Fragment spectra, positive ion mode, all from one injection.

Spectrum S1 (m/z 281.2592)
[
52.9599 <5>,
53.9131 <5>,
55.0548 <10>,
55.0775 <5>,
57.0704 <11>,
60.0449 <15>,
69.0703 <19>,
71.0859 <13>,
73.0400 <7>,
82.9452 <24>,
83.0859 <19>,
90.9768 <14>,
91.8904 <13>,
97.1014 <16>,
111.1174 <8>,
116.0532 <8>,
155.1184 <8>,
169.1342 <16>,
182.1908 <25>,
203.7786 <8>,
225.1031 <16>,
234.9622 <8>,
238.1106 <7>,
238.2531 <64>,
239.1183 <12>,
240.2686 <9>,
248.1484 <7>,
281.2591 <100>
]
Likely formula C17H32N2O ([M+H]+, ion C17H33N2O+). Observed at 351 s.
Peak formulas, by exact mass: m/z 55.0548 C4H7+ | m/z 57.0704 C4H9+ | m/z 60.0449 C2H6NO+ | m/z 69.0703 C5H9+ | m/z 71.0859 C5H11+ | m/z 73.0400 C2H5N2O+ | m/z 83.0859 C6H11+ | m/z 97.1014 C7H13+ | m/z 111.1174 C8H15+ | m/z 155.1184 C8H15N2O+ | m/z 169.1342 C9H17N2O+ | m/z 182.1908 C12H24N+ (C5H9NO lost) | m/z 238.2531 C16H32N+ (HNCO lost) | m/z 281.2591 C17H33N2O+ (precursor)

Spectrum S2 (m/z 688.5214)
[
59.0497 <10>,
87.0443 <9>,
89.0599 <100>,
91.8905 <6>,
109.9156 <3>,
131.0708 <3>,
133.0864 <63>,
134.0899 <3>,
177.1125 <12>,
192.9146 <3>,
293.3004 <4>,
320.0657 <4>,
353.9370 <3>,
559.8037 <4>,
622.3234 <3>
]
[M+NH4]+ of C34H70O12; a weak lead is CCCCCCCCCCCCOCCOCCOCCOCCOCCOCCOCCOCCOCCOCCOCCO or something close to it. Class: Organooxygen compounds. Observed at 351 s.
Peak formulas, by exact mass: m/z 59.0497 C3H7O+ | m/z 87.0443 C4H7O2+ | m/z 89.0599 C4H9O2+ | m/z 133.0864 C6H13O3+ | m/z 177.1125 C8H17O4+
Chance of each structure for C34H70O12 [M+NH4]+: CCCCCCCCCCCCOCCOCCOCCOCCOCCOCCOCCOCCOCCOCCOCCO (66%) | not listed (34%)

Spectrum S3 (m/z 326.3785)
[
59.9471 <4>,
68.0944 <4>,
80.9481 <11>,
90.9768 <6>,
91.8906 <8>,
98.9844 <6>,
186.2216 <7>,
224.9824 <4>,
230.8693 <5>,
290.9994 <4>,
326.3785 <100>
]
Tentative composition C22H48N+. Observed at 352 s.

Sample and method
Sample origin: Homo sapiens
Acquired on: Q Exactive
Study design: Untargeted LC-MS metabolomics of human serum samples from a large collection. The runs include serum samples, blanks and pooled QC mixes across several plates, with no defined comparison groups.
Run details: material: serum
Dataset: U19 T1000 Serum Untargeted Metabolomics
